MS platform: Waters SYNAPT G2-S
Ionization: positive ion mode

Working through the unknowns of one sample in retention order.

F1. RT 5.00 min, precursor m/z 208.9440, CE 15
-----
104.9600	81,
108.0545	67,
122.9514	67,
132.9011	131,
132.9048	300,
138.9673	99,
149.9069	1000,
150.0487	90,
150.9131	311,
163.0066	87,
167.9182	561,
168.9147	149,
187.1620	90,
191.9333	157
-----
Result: Likely inorganic or metal-containing ion.

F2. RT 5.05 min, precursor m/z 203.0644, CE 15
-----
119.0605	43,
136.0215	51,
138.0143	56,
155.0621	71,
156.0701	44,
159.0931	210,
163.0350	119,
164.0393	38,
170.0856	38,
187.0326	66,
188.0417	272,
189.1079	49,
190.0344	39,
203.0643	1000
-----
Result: Ion formula probably C11H11N2S+. This spectrum alone may not be enough to confirm it.
Peak formulas, by exact mass: 203.0643 = precursor | 188.0417 = C10H8N2S+• | 187.0326 = C10H7N2S+ (CH4 lost) | 159.0931 = C10H11N2+ (CS lost) | 136.0215 = C7H6NS+ (C4H5N lost) | 119.0605 = C7H7N2+ (C4H4S lost)
Chance of each structure: 1,6-dimethyl-[1,3]thiazolo[3,2-a]benzimidazole, Cc1ccc2c(c1)nc1scc(C)n12 as [M+H]+, p=0.20 | 1,4-dimethyl-[1,3]thiazolo[3,2-a]benzimidazol-4-ium, Cc1csc2n1c1ccccc1[n+]2C as [M]+, p=0.11 | Cc1ccc2nc3scc(C)n3c2c1 as [M+H]+ (in silico), p=0.07 | other, p=0.62

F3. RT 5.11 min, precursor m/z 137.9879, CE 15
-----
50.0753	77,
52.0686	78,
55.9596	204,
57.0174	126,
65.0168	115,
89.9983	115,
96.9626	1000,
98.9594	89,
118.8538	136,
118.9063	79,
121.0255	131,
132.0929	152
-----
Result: Likely inorganic or metal-containing ion. This scan alone may not settle the call.

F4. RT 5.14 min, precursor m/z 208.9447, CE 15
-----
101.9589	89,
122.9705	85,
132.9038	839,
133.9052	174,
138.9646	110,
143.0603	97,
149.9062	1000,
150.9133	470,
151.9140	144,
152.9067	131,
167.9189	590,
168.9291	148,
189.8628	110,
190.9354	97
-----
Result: Likely inorganic or metal-containing ion.

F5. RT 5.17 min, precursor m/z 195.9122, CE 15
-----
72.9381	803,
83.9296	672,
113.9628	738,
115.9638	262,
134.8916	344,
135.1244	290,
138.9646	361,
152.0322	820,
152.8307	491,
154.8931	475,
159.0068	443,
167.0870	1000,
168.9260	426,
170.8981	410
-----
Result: Likely inorganic or metal-containing ion. This scan alone may not settle the call.

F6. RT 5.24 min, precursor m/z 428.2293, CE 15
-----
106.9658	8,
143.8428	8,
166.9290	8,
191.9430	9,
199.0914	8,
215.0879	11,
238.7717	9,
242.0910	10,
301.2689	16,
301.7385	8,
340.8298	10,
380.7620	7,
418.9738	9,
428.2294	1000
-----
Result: Likely multiply charged ion. Another ion of the same compound would help confirm this.

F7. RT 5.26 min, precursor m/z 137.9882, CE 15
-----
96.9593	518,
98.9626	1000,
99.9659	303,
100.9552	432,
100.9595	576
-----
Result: Likely inorganic or metal-containing ion. This scan alone may not settle the call.

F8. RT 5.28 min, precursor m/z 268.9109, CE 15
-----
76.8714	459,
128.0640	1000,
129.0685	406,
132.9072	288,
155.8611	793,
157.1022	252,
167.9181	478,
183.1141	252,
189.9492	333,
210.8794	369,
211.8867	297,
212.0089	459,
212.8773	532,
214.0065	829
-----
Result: No formula scored well. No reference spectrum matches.

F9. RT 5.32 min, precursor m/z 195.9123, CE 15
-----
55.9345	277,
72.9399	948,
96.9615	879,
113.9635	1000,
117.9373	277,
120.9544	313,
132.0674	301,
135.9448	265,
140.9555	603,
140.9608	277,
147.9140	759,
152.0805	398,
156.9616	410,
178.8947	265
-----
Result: Likely inorganic or metal-containing ion. This scan alone may not settle the call.

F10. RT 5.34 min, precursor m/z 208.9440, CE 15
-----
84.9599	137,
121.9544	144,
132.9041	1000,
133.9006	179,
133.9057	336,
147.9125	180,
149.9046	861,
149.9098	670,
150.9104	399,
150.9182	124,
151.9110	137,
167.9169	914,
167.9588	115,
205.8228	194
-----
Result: Likely inorganic or metal-containing ion.

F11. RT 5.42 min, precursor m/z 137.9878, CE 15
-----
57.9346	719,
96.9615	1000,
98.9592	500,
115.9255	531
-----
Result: Likely inorganic or metal-containing ion. This scan alone may not settle the call.

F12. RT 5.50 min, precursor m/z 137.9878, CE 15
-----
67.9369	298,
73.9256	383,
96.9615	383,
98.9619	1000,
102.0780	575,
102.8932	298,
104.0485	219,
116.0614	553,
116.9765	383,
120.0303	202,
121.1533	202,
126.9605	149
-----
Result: Likely inorganic or metal-containing ion. This scan alone may not settle the call.

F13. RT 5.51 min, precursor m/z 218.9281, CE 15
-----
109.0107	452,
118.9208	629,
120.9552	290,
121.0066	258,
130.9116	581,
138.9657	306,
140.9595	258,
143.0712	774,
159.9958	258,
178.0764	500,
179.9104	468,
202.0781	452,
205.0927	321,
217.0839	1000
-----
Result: No formula scored well. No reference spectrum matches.

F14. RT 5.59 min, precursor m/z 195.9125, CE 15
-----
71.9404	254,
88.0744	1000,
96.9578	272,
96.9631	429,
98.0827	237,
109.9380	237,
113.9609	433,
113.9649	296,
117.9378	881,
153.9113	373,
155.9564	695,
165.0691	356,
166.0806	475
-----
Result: Likely inorganic or metal-containing ion. This scan alone may not settle the call.

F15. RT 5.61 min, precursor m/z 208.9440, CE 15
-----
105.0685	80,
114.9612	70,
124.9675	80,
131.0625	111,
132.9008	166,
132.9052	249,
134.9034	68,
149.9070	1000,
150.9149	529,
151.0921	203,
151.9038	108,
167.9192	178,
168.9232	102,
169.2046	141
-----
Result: Likely inorganic or metal-containing ion.

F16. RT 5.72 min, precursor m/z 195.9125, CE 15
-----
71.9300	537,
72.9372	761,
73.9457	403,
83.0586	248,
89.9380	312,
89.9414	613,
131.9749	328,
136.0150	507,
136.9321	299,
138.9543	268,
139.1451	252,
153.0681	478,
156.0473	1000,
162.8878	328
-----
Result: Likely inorganic or metal-containing ion. This scan alone may not settle the call.

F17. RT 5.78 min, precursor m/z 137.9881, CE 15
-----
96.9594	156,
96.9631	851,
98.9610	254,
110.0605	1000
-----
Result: Likely inorganic or metal-containing ion. This scan alone may not settle the call.

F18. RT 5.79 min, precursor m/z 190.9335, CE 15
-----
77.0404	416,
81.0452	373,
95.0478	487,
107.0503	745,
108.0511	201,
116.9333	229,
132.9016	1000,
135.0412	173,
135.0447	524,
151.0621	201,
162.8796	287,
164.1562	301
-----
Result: Losses from the precursor: C2H2O3 to 116.9333. No formula scored well. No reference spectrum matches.

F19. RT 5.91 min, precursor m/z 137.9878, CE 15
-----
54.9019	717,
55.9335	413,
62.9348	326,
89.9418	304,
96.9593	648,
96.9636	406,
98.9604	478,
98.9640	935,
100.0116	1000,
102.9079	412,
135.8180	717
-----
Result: Likely inorganic or metal-containing ion. This scan alone may not settle the call.

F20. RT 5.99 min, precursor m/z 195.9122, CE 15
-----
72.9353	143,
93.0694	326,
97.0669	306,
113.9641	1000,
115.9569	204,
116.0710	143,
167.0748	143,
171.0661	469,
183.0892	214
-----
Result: Losses from the precursor: SO3 to 115.9569. No formula scored well. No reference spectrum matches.

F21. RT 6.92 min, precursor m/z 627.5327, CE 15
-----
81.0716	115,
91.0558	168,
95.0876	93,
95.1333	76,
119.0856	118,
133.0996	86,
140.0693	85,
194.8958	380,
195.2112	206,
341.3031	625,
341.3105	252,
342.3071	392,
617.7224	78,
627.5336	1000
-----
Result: Ion formula probably C41H71O4+. This spectrum alone may not be enough to confirm it.

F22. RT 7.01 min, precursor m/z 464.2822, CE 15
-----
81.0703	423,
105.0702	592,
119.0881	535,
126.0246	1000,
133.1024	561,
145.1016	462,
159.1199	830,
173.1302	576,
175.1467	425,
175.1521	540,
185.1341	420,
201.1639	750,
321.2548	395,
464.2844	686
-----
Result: Composition C26H42NO4S+; not identified further. This scan alone may not settle the call.

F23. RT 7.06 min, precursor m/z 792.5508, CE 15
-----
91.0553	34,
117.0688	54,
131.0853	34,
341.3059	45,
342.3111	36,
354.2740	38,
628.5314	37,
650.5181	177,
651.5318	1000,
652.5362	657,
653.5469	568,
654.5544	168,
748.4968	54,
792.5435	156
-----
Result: Composition C45H79NO8P+; not identified further. Class: Glycerophospholipids.
Peak formulas, by exact mass: 650.5181 = C42H68NO4+ | 341.3059 = C21H41O3+

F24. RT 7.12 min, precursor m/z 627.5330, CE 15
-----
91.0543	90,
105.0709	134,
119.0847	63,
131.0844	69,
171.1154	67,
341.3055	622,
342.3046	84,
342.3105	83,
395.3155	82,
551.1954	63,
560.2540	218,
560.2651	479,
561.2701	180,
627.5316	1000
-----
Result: No formula scored well. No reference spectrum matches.

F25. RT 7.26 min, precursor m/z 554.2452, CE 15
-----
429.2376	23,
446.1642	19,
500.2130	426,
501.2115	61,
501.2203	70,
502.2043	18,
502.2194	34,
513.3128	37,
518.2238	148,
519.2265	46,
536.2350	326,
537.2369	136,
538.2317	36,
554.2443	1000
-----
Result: Tentative formulas, best first: C23H40NO14+ 0.57. If right, neutral C23H39NO14, [M+H]+. If C23H40NO14+: fragments: 536.2350 C23H38NO13+, 518.2238 C23H36NO12+, 501.2203 C20H37O14+, 500.2130 C23H34NO11+. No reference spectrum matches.

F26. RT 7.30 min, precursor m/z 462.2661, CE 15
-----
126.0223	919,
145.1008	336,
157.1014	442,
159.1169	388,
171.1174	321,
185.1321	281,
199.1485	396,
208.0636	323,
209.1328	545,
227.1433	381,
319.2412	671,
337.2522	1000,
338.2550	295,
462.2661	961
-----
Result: Ion formula probably C26H40NO4S+.
Peak formulas, by exact mass: 462.2661 = precursor | 337.2522 = C24H33O+ | 227.1433 = C16H19O+ | 209.1328 = C16H17+ | 208.0636 = C7H14NO4S+ | 199.1485 = C15H19+ | 185.1321 = C14H17+ | 171.1174 = C13H15+ | 159.1169 = C12H15+ | 157.1014 = C12H13+ | 145.1008 = C11H13+ | 126.0223 = C2H8NO3S+

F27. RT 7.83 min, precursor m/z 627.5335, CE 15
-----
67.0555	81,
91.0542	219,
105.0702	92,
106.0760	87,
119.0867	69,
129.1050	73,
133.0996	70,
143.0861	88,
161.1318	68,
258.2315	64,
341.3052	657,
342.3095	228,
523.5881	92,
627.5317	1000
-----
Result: Ion formula probably C41H71O4+. This scan alone may not settle the call.
Peak formulas, by exact mass: 627.5317 = precursor | 341.3052 = C21H41O3+ | 143.0861 = C11H11+ | 119.0867 = C9H11+ | 105.0702 = C8H9+ | 91.0542 = C7H7+

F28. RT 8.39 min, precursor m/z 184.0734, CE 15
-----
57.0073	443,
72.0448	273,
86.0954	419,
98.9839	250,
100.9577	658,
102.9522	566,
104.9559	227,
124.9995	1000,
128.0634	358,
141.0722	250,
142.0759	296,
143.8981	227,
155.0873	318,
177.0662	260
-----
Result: Ion formula probably C5H15NO4P+. This scan alone may not settle the call. Some main peaks are unassigned, so the spectrum may be mixed.

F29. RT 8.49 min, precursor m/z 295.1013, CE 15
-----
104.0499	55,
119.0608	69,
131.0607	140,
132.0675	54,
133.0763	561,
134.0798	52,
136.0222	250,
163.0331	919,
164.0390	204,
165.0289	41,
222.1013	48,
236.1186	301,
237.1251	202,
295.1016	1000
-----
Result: Ion formula probably C16H15N4S+.
Peak formulas, by exact mass: 295.1016 = precursor | 236.1186 = C15H14N3+ (CHNS lost) | 163.0331 = C8H7N2S+ | 136.0222 = C7H6NS+ | 133.0763 = C8H9N2+ | 131.0607 = C8H7N2+ | 119.0608 = C7H7N2+ | 104.0499 = C7H6N+
